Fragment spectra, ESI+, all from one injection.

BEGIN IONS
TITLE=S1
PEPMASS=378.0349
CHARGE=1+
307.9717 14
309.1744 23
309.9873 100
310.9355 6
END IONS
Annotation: Likely inorganic or metal-containing ion. This scan alone may not settle the call. (p = 0.78). Retention time: 2408 s. Collision energy 35.

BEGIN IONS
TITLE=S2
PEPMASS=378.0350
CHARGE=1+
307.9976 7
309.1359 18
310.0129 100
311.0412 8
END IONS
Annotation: Likely inorganic or metal-containing ion. This scan alone may not settle the call. (p = 0.78). Retention time: 2410 s. Collision energy 35.

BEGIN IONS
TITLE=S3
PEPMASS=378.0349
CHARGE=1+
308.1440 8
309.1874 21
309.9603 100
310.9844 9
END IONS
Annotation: Likely inorganic or metal-containing ion. (p = 0.80). Retention time: 2411 s. Collision energy 35.

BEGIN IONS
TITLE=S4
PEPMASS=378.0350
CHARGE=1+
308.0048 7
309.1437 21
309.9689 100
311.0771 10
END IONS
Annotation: Likely inorganic or metal-containing ion. This scan alone may not settle the call. (p = 0.78). Retention time: 2413 s. Collision energy 35.

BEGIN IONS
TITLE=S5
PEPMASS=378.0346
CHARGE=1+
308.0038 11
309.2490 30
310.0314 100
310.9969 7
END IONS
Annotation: Likely inorganic or metal-containing ion. This scan alone may not settle the call. (p = 0.78). Retention time: 2415 s. Collision energy 35.

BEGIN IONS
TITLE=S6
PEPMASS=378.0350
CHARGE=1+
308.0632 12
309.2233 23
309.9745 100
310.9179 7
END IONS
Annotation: Likely inorganic or metal-containing ion. (p = 0.65). Retention time: 2417 s. Collision energy 35.

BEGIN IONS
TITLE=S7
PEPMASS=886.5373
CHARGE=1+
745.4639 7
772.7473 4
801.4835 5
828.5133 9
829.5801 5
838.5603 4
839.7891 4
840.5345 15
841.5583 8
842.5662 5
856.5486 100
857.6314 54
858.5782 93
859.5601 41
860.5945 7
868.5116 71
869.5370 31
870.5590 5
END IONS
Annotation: Best ion formula, uncertain: C49H76NO13+. Much of the strong signal is not assigned to this ion. Retention time: 2417 s. Collision energy 35.

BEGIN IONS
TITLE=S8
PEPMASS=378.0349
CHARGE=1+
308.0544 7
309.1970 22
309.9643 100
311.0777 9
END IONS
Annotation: Likely inorganic or metal-containing ion. This scan alone may not settle the call. (p = 0.78). Retention time: 2418 s. Collision energy 35.

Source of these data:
Listed for the study as a whole: Jatropha curcas, blank sample
Instrument: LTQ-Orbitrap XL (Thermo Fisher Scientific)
Sample metadata: dev stage: stage 2; tissue: fruit; organism: Jatropha curcas
Dataset: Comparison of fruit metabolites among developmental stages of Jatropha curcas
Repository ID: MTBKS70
